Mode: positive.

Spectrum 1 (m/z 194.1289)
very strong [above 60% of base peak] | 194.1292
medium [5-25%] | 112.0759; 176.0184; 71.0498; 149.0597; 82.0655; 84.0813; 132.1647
Best ion formula, uncertain: C10H16N3O+. Estimated probability 0.78. Retention 896 s.
Fragment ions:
  194.1292: C10H16N3O+ precursor
  112.0759: C6H10NO+ loss of C4H6N2
  84.0813: C5H10N+
  82.0655: C5H8N+
  71.0498: C4H7O+

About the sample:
Source given for the study: environmental samples
MS platform: Q Exactive HF
Preparation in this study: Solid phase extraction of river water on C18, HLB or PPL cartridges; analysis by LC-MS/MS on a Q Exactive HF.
Extract: PPL solid phase extraction
Material: river water dissolved organic matter
Data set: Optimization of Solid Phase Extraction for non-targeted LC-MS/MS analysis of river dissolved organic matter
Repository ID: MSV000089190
